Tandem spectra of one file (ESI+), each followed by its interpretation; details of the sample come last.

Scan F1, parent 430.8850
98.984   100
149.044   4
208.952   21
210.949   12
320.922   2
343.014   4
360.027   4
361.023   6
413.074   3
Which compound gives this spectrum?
Reads as inorganic or metal-containing ion. Observed at 8 s.

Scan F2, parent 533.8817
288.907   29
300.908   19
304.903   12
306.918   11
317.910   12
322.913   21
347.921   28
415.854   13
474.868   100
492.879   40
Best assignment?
Reads as inorganic or metal-containing ion. Observed at 35 s.

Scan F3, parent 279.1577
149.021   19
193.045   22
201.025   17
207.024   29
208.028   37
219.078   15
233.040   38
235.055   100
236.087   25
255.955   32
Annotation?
Ion formula C16H23O4+; adduct and structure open. This scan alone may not settle the call. Observed at 37 s.

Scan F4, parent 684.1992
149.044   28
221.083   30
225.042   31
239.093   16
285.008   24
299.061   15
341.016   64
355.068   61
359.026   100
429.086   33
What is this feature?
Reads as siloxane background ion. Observed at 42 s.

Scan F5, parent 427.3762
91.988   4
101.059   60 (C5H9O2+)
104.920   4
111.044   100 (C6H7O2+)
129.054   74 (C6H9O3+)
130.070   4
139.925   4
240.778   4
269.212   5
279.185   4
What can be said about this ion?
Ion C26H51O4+, likely [M+H]+ of C26H50O4; structure open. Class: Fatty Acyls. Observed at 44 s.
Possible structures for C26H50O4 [M+H]+ (probability): 21% bis(8-methylnonyl) hexanedioate, CC(C)CCCCCCCOC(=O)CCCCC(=O)OCCCCCCCC(C)C; 8% didecyl hexanedioate, CCCCCCCCCCOC(=O)CCCCC(=O)OCCCCCCCCCC; 3% bis(5-methyl-2-propan-2-ylhexyl) hexanedioate, CC(C)CCC(COC(=O)CCCCC(=O)OCC(CCC(C)C)C(C)C)C(C)C; 68% none of these

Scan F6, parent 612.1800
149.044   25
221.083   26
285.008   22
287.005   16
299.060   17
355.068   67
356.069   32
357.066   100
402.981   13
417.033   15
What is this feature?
Reads as siloxane background ion. This scan alone may not settle the call. Observed at 48 s.

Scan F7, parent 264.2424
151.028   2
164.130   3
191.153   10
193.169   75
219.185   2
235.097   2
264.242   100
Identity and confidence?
Ranked ion formulas (unconfirmed): C16H30N3+ 0.60. If right, neutral C16H29N3, [M+H]+. Assuming C16H30N3+: peaks explained: 193.169 C12H21N2+, 191.153 C12H19N2+. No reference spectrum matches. Observed at 58 s.

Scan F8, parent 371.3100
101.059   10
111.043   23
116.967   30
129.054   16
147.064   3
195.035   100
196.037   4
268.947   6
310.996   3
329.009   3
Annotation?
Small ions: 129.054 C6H9O3+, 111.043 C6H7O2+, 101.059 C5H9O2+. No confident formula. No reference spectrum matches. Observed at 68 s.

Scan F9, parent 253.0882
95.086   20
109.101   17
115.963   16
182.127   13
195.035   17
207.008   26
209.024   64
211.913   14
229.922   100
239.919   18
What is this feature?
Small ions: 109.101 C8H13+, 95.086 C7H11+. No confident formula. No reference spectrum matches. Observed at 69 s.

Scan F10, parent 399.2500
101.059   20 (C5H9O2+)
101.096   14 (C6H13O+)
111.044   49 (C6H7O2+)
129.054   34 (C6H9O3+)
143.010   16 (C2H8O5P+)
199.072   100 (C6H16O5P+)
243.099   5 (C8H20O6P+)
299.160   23 (C12H28O6P+)
309.908   5
357.926   10
What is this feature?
Likely Tri(butoxyethyl)phosphate, CCCCOCCOP(=O)(OCCOCCCC)OCCOCCCC or a close isomer (C18H39O7P, [M+H]+). Class: Organic phosphoric acids and derivatives. Observed at 75 s.
Possible structures for C18H39O7P [M+H]+ (probability): 43% Tri(butoxyethyl)phosphate, CCCCOCCOP(=O)(OCCOCCCC)OCCOCCCC; 57% none of these

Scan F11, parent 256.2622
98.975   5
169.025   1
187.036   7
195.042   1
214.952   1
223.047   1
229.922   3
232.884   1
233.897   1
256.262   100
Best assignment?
Ion formula probably C16H34NO+. This scan alone may not settle the call. Observed at 79 s.

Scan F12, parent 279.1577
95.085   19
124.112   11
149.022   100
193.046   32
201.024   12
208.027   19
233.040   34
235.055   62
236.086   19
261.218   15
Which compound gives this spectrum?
Ion formula C16H23O4+; adduct and structure open. This scan alone may not settle the call. Observed at 100 s.

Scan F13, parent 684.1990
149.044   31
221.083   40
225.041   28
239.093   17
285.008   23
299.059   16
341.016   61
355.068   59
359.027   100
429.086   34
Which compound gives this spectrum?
Reads as siloxane background ion. Observed at 104 s.

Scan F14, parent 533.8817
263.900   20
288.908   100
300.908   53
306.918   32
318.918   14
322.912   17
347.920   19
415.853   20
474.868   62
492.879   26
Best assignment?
Reads as inorganic or metal-containing ion. Observed at 105 s.

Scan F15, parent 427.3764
95.937   3
96.080   3
101.059   54 (C5H9O2+)
111.043   100 (C6H7O2+)
129.054   66 (C6H9O3+)
182.923   3
229.019   4
269.209   8 (C16H29O3+)
290.847   4
Annotation?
Ion C26H51O4+, likely [M+H]+ of C26H50O4; structure open. Class: Fatty Acyls. Observed at 109 s.
Possible structures for C26H50O4 [M+H]+ (probability): 21% bis(8-methylnonyl) hexanedioate, CC(C)CCCCCCCOC(=O)CCCCC(=O)OCCCCCCCC(C)C; 8% didecyl hexanedioate, CCCCCCCCCCOC(=O)CCCCC(=O)OCCCCCCCCCC; 3% bis(5-methyl-2-propan-2-ylhexyl) hexanedioate, CC(C)CCC(COC(=O)CCCCC(=O)OCC(CCC(C)C)C(C)C)C(C)C; 68% none of these

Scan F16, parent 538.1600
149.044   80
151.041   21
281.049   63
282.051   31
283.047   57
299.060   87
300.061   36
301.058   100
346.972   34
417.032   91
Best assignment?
Small ions: 149.044 C5H9O5+. No confident formula. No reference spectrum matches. Observed at 110 s.

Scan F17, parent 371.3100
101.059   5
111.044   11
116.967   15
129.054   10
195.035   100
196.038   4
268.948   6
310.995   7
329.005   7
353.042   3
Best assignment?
Small ions: 129.054 C6H9O3+, 111.044 C6H7O2+. No confident formula. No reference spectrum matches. Observed at 134 s.

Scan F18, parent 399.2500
98.984   5 (H4O4P+)
101.059   18 (C5H9O2+)
101.096   10 (C6H13O+)
111.044   44 (C6H7O2+)
125.000   5
129.054   28 (C6H9O3+)
143.010   15 (C2H8O5P+)
199.072   100 (C6H16O5P+)
299.160   34 (C12H28O6P+)
357.929   10
What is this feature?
Likely Tri(butoxyethyl)phosphate, CCCCOCCOP(=O)(OCCOCCCC)OCCOCCCC or a close isomer (C18H39O7P, [M+H]+). Class: Organic phosphoric acids and derivatives. Observed at 140 s.
Possible structures for C18H39O7P [M+H]+ (probability): 44% Tri(butoxyethyl)phosphate, CCCCOCCOP(=O)(OCCOCCCC)OCCOCCCC; 56% none of these

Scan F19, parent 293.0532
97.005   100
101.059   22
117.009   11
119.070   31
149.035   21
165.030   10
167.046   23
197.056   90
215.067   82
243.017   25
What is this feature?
Ranked ion formulas (unconfirmed): C7H19O8P2+ 0.68; C12H15NaO5P+ 0.14. If right, neutral C7H18O8P2, [M+H]+. Assuming C7H19O8P2+: assigned ions: 243.017 C6H13O6P2+, 197.056 C6H14O5P+, 167.046 C5H12O4P+, 165.030 C5H10O4P+, 149.035 C5H10O3P+, 119.070 C5H11O3+, 101.059 C5H9O2+, 97.005 CH6O3P+. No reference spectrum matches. Observed at 182 s.

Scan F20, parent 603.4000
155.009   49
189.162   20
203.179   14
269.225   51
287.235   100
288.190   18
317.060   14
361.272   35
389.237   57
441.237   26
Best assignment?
No confident formula. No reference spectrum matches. Observed at 187 s.

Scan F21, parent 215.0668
97.005   100 (CH6O3P+)
101.059   25 (C5H9O2+)
119.070   43 (C5H11O3+)
137.080   9
165.030   6 (C5H10O4P+)
215.068   12 (C6H16O6P+ (precursor))
What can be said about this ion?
Ion formula probably C6H16O6P+. Class: Organic phosphonic acids and derivatives. Observed at 190 s.

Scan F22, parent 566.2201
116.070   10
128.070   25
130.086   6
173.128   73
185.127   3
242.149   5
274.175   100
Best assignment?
Small ions: 173.128 C8H17N2O2+, 130.086 C6H12NO2+, 128.070 C6H10NO2+, 116.070 C5H10NO2+. No confident formula. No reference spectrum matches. Observed at 198 s.

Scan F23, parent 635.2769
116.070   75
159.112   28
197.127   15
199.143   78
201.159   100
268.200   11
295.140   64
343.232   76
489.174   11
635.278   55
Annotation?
Small ions: 159.112 C7H15N2O2+, 116.070 C5H10NO2+. No confident formula. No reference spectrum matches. Observed at 200 s.

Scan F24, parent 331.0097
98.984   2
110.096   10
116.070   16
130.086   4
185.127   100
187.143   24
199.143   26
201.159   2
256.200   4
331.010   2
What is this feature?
Reads as inorganic or metal-containing ion. This scan alone may not settle the call. Observed at 208 s.

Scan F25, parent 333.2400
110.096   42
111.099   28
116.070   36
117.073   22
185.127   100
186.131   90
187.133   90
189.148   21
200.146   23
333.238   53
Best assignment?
Small ions: 116.070 C5H10NO2+, 110.096 C7H12N+. No confident formula. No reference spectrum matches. Observed at 222 s.

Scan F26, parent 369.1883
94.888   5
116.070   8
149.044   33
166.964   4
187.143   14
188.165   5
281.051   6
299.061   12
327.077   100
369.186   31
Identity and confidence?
Small ions: 149.044 C5H9O5+, 116.070 C5H10NO2+. No confident formula. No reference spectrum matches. Observed at 228 s.

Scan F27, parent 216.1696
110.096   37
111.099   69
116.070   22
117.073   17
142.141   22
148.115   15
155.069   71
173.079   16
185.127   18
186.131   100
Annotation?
Ion formula C10H22N3O2+; adduct and structure open. This scan alone may not settle the call. Some main peaks are unassigned, so the spectrum may be mixed. Observed at 229 s.

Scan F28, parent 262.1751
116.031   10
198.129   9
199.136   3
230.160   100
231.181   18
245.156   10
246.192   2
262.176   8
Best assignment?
Ion formula probably C11H24N3O4+. This scan alone may not settle the call. Some main peaks are unassigned, so the spectrum may be mixed. Observed at 232 s.

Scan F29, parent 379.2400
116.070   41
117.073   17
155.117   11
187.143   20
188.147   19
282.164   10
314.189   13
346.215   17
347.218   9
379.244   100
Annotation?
Small ions: 155.117 C8H15N2O+, 116.070 C5H10NO2+. No confident formula. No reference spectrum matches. Observed at 236 s.

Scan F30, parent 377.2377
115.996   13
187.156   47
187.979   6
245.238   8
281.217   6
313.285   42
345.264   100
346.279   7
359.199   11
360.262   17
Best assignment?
Ion formula probably C16H33N4O6+. This scan alone may not settle the call. Some main peaks are unassigned, so the spectrum may be mixed. Observed at 239 s.

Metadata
Species: Mus musculus
Instrument: LTQ Orbitrap Velos
Sample: material: lung; method: lipidomics LC-MS/MS positive mode, LTQ Orbitrap Velos; time: 2 days
Study: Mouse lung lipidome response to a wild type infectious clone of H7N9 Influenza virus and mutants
Tags: omics, lipidomics, H7N9
